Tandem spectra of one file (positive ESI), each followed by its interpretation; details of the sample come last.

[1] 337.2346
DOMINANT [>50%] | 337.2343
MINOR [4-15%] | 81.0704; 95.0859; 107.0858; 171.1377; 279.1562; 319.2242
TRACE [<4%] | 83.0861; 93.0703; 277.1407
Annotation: Tentatively the lipid FA 18:1;O2 (C18H34O4, [M+Na]+). RT = 4.4 min.
Assigned peaks: 337.2343 C18H34NaO4+ (precursor) | 319.2242 C18H32NaO3+ (loss of H2O) | 279.1562 C14H24NaO4+ (loss of C4H10) | 171.1377 C10H19O2+ | 107.0858 C8H11+ | 95.0859 C7H11+ | 93.0703 C7H9+ | 83.0861 C6H11+ | 81.0704 C6H9+

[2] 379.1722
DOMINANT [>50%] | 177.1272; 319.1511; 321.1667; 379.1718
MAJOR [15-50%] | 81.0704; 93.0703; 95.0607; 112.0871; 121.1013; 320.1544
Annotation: C18H28NaO7+; most likely C18H28O7 as [M+Na]+. No structure assigned. Class: Carboxylic acids and derivatives. A better scan would help confirm this. RT = 4.2 min.
Assigned peaks: 379.1718 C18H28NaO7+ (precursor) | 321.1667 C16H26NaO5+ (loss of C2H2O2) | 319.1511 C16H24NaO5+ (loss of C2H4O2) | 177.1272 C12H17O+ | 121.1013 C9H13+ | 93.0703 C7H9+ | 81.0704 C6H9+

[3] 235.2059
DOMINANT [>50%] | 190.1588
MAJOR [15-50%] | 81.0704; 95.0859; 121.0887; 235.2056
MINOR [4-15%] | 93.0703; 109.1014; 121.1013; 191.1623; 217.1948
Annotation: Best ion formula, uncertain: C16H27O+. Some main peaks are unassigned, so the spectrum may be mixed. RT = 4.8 min

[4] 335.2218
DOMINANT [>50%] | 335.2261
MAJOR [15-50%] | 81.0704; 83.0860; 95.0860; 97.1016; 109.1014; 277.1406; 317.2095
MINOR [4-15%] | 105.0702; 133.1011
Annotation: Low-mass fragments fit 109.1014 C8H13+, 105.0702 C8H9+, 97.1016 C7H13+, 95.0860 C7H11+, 83.0860 C6H11+, 81.0704 C6H9+. RT = 4.2 min

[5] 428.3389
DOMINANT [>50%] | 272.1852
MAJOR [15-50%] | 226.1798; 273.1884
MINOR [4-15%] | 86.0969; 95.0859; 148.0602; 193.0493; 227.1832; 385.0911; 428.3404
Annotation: C24H46NO5+; most likely C24H45NO5 as [M+H]+. No structure assigned. RT = 4.7 min.
Assigned peaks: 428.3404 C24H46NO5+ (precursor) | 272.1852 C14H26NO4+ | 226.1798 C13H24NO2+ | 148.0602 C5H10NO4+ | 95.0859 C7H11+ | 86.0969 C5H12N+

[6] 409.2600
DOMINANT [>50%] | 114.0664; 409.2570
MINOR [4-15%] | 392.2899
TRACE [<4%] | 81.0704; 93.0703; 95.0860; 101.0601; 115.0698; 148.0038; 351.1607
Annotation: Tentative formulas, best first: C24H33N4O2+, score 0.14. RT = 4.5 min

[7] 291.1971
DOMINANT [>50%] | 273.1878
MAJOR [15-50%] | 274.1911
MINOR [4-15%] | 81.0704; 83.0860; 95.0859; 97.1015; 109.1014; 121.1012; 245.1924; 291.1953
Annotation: Best ion formula, uncertain: C18H27O3+. A better scan would help confirm this. RT = 4.4 min

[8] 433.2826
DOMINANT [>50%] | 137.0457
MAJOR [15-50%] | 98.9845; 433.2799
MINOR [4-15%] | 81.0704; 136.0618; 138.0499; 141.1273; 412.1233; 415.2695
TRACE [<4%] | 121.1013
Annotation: Best ion formula, uncertain: C23H37N4O4+. RT = 4.7 min.
Assigned peaks: 433.2799 C23H37N4O4+ (precursor) | 415.2695 C23H35N4O3+ (loss of H2O) | 141.1273 C9H17O+ | 137.0457 C5H5N4O+ | 81.0704 C6H9+

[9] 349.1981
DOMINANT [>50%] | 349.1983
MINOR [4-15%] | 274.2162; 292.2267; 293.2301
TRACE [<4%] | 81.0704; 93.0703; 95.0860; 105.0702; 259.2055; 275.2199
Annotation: C18H30NaO5+; most likely C18H30O5 as [M+Na]+. No structure assigned. A better scan would help confirm this. RT = 4.4 min.
Assigned peaks: 349.1983 C18H30NaO5+ (precursor) | 105.0702 C8H9+ | 95.0860 C7H11+ | 93.0703 C7H9+ | 81.0704 C6H9+

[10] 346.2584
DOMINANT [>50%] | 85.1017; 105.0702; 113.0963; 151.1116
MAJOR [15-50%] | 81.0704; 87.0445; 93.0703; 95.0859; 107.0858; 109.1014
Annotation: Best ion formula, uncertain: C18H36NO5+. A better scan would help confirm this. RT = 4.0 min.
Assigned peaks: 151.1116 C10H15O+ | 113.0963 C7H13O+ | 109.1014 C8H13+ | 107.0858 C8H11+ | 105.0702 C8H9+ | 95.0859 C7H11+ | 93.0703 C7H9+ | 87.0445 C4H7O2+ | 85.1017 C6H13+ | 81.0704 C6H9+

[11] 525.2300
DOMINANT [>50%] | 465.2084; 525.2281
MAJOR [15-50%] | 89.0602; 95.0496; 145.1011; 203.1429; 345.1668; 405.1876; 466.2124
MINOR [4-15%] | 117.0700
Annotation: C24H38NaO11+; most likely C24H38O11 as [M+Na]+. No structure assigned. RT = 4.5 min.
Assigned peaks: 525.2281 C24H38NaO11+ (precursor) | 465.2084 C22H34NaO9+ (loss of C2H4O2) | 405.1876 C20H30NaO7+ | 345.1668 C18H26NaO5+ | 203.1429 C14H19O+ | 145.1011 C11H13+ | 117.0700 C9H9+ | 95.0496 C6H7O+ | 89.0602 C4H9O2+

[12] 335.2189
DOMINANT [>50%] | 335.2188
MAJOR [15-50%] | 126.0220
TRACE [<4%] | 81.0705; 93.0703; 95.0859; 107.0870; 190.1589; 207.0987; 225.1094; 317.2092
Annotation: C18H32NaO4+; most likely C18H32O4 as [M+Na]+. No structure assigned. RT = 4.8 min

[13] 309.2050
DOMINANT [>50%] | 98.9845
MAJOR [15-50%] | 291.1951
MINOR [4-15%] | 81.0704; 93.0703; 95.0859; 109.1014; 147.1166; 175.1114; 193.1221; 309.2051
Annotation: The ion is C18H29O4+. Some main peaks are unassigned, so the spectrum may be mixed. RT = 4.8 min

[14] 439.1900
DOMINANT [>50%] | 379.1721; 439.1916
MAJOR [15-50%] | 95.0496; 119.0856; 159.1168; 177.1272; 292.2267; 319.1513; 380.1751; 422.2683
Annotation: Low-mass fragments fit 159.1168 C12H15+, 119.0856 C9H11+, 95.0496 C6H7O+. RT = 4.2 min

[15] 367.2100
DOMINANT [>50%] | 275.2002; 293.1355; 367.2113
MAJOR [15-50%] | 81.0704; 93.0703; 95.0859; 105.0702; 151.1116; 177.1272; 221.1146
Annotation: Best ion formula, uncertain: C18H32NaO6+. A better scan would help confirm this. RT = 4.3 min.
Assigned peaks: 367.2113 C18H32NaO6+ (precursor) | 293.1355 C14H22NaO5+ (loss of C4H10O) | 221.1146 C11H18NaO3+ | 177.1272 C12H17O+ | 151.1116 C10H15O+ | 105.0702 C8H9+ | 95.0859 C7H11+ | 93.0703 C7H9+ | 81.0704 C6H9+

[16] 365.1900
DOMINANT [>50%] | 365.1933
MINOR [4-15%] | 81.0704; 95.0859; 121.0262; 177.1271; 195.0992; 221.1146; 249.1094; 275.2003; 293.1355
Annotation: Low-mass fragments fit 95.0859 C7H11+, 81.0704 C6H9+. RT = 4.3 min

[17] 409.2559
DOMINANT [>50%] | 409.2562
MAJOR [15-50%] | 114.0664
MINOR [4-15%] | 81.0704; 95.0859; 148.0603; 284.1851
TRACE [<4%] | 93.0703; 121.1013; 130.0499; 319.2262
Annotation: Low-mass fragments fit 130.0499 C5H8NO3+, 121.1013 C9H13+, 95.0859 C7H11+, 93.0703 C7H9+, 81.0704 C6H9+. RT = 4.7 min

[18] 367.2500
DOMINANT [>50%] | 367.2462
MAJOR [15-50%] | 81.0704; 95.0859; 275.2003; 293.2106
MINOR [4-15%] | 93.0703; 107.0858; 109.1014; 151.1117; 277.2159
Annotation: Best ion formula, uncertain: C21H35O5+. RT = 4.8 min.
Assigned peaks: 367.2462 C21H35O5+ (precursor) | 293.2106 C18H29O3+ (loss of C3H6O2) | 277.2159 C18H29O2+ (loss of C3H6O3) | 275.2003 C18H27O2+ (loss of C3H8O3) | 151.1117 C10H15O+ | 109.1014 C8H13+ | 107.0858 C8H11+ | 95.0859 C7H11+ | 93.0703 C7H9+ | 81.0704 C6H9+

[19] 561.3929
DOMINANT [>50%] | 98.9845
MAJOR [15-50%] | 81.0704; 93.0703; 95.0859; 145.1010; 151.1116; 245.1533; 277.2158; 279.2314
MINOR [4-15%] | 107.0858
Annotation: Low-mass fragments fit 145.1010 C11H13+, 107.0858 C8H11+, 95.0859 C7H11+, 93.0703 C7H9+, 81.0704 C6H9+. Tentative formulas, best first: C30H58O7P+, score 0.10. RT = 4.9 min

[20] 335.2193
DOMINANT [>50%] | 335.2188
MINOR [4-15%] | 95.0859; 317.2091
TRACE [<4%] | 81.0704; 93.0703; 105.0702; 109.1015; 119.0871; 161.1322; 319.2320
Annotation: Neutral losses: H2O to 317.2091. Low-mass fragments fit 109.1015 C8H13+, 105.0702 C8H9+, 95.0859 C7H11+, 93.0703 C7H9+, 81.0704 C6H9+. Tentative formulas, best first: C18H32NaO4+, score 0.16. RT = 4.6 min

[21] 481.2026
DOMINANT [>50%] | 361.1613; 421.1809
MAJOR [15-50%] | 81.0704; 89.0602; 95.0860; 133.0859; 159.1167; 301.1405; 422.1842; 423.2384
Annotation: C22H34NaO10+; most likely C22H34O10 as [M+Na]+. No structure assigned. This ion alone may not settle the call. RT = 4.6 min.
Assigned peaks: 361.1613 C18H26NaO6+ | 301.1405 C16H22NaO4+ | 159.1167 C12H15+ | 95.0860 C7H11+ | 89.0602 C4H9O2+ | 81.0704 C6H9+

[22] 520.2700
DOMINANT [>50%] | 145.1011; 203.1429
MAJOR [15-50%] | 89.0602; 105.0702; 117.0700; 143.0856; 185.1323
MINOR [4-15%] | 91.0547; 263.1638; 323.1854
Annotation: Low-mass fragments fit 145.1011 C11H13+, 143.0856 C11H11+, 117.0700 C9H9+, 105.0702 C8H9+, 91.0547 C7H7+, 89.0602 C4H9O2+. Often a marker: 89.0602 (polyethylene glycol unit); isomers are possible. RT = 4.2 min

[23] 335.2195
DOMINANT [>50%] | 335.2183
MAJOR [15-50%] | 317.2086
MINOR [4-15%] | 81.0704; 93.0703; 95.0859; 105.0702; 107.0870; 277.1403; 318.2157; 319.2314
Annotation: Tentatively the lipid FA 18:2;O2 (C18H32O4, [M+Na]+). RT = 4.3 min.
Assigned peaks: 335.2183 C18H32NaO4+ (precursor) | 317.2086 C18H30NaO3+ (loss of H2O) | 277.1403 C14H22NaO4+ (loss of C4H10) | 105.0702 C8H9+ | 95.0859 C7H11+ | 93.0703 C7H9+ | 81.0704 C6H9+

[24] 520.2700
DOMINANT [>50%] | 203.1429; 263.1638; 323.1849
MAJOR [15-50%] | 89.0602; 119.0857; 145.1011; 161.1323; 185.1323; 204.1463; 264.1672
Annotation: Low-mass fragments fit 161.1323 C12H17+, 145.1011 C11H13+, 119.0857 C9H11+, 89.0602 C4H9O2+. Often a marker: 89.0602 (polyethylene glycol unit); isomers are possible. RT = 4.6 min

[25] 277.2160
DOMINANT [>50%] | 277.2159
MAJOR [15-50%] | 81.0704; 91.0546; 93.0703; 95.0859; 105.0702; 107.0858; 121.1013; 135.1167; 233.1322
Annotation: Low-mass fragments fit 135.1167 C10H15+, 121.1013 C9H13+, 107.0858 C8H11+, 105.0702 C8H9+, 95.0859 C7H11+, 93.0703 C7H9+, 91.0546 C7H7+, 81.0704 C6H9+. Often a marker: 91.0546 (benzyl or tropylium); isomers are possible. RT = 4.0 min

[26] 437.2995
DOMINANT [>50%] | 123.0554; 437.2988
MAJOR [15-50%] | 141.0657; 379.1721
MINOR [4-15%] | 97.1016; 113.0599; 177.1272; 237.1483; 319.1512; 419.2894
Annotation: C24H41N2O5+; most likely C24H40N2O5 as [M+H]+. No structure assigned. RT = 4.3 min.
Assigned peaks: 437.2988 C24H41N2O5+ (precursor) | 419.2894 C24H39N2O4+ (loss of H2O) | 237.1483 C14H21O3+ | 177.1272 C12H17O+ | 141.0657 C6H9N2O2+ | 123.0554 C6H7N2O+ | 113.0599 C6H9O2+ | 97.1016 C7H13+

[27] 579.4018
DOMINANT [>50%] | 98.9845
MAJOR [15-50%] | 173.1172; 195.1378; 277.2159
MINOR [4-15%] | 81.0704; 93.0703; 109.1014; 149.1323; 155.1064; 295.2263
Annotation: Low-mass fragments fit 149.1323 C11H17+, 109.1014 C8H13+, 93.0703 C7H9+, 81.0704 C6H9+. Tentative formulas, best first: C30H60O8P+, score 0.42. RT = 4.9 min

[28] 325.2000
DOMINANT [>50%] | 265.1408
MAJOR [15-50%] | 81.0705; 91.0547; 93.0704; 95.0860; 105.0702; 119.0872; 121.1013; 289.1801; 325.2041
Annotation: Neutral losses: 2 H2O to 289.1801. Low-mass fragments fit 121.1013 C9H13+, 105.0702 C8H9+, 95.0860 C7H11+, 93.0704 C7H9+, 91.0547 C7H7+, 81.0705 C6H9+. Often a marker: 91.0547 (benzyl or tropylium); isomers are possible. RT = 4.1 min

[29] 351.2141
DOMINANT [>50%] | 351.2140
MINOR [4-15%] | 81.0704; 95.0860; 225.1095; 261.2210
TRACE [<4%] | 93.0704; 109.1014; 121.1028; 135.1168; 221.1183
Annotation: Best ion formula, uncertain: C18H32NaO5+. This ion alone may not settle the call. RT = 4.1 min.
Assigned peaks: 351.2140 C18H32NaO5+ (precursor) | 225.1095 C10H18NaO4+ | 135.1168 C10H15+ | 109.1014 C8H13+ | 95.0860 C7H11+ | 93.0704 C7H9+ | 81.0704 C6H9+

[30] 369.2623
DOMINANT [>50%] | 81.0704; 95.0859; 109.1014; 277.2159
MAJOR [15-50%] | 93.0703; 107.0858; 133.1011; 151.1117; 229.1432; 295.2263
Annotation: Best ion formula, uncertain: C21H37O5+. RT = 4.5 min.
Assigned peaks: 295.2263 C18H31O3+ (loss of C3H6O2) | 277.2159 C18H29O2+ (loss of C3H8O3) | 229.1432 C12H21O4+ | 151.1117 C10H15O+ | 109.1014 C8H13+ | 107.0858 C8H11+ | 95.0859 C7H11+ | 93.0703 C7H9+ | 81.0704 C6H9+

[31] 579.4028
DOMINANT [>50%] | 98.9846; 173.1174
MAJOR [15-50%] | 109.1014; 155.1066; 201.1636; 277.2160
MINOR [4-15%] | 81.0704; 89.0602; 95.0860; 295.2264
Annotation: Low-mass fragments fit 109.1014 C8H13+, 95.0860 C7H11+, 89.0602 C4H9O2+, 81.0704 C6H9+. Tentative formulas, best first: C30H60O8P+, score 0.25. RT = 5.0 min

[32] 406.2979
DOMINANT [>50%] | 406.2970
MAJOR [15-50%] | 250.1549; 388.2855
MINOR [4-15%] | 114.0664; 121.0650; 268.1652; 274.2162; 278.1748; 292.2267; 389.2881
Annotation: Unknown. RT = 4.2 min

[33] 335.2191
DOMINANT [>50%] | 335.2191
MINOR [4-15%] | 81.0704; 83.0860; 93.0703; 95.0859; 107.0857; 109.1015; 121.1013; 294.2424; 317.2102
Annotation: C18H32NaO4+; most likely C18H32O4 as [M+Na]+. No structure assigned. RT = 5.0 min.
Assigned peaks: 335.2191 C18H32NaO4+ (precursor) | 317.2102 C18H30NaO3+ (loss of H2O) | 121.1013 C9H13+ | 109.1015 C8H13+ | 107.0857 C8H11+ | 95.0859 C7H11+ | 93.0703 C7H9+ | 83.0860 C6H11+ | 81.0704 C6H9+

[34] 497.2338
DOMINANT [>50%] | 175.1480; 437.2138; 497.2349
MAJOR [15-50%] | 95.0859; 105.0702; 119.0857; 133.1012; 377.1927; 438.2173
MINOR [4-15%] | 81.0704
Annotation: C23H38NaO10+; most likely C23H38O10 as [M+Na]+. No structure assigned. Class: Carboxylic acids and derivatives. This ion alone may not settle the call. RT = 5.0 min.
Assigned peaks: 497.2349 C23H38NaO10+ (precursor) | 437.2138 C21H34NaO8+ (loss of C2H4O2) | 377.1927 C19H30NaO6+ | 175.1480 C13H19+ | 119.0857 C9H11+ | 105.0702 C8H9+ | 95.0859 C7H11+ | 81.0704 C6H9+

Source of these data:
Organism: Homo sapiens
Acquired on: Q Exactive
Preparation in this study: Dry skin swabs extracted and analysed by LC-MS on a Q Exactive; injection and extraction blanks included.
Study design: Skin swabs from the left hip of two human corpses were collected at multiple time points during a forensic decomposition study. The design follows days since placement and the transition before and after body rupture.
Clinical group: post rupture
Time: 16 days since placement
Material: skin swab, left hip (dry swab)
Project: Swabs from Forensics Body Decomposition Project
Tags: Corpse, Swab, Decomposition
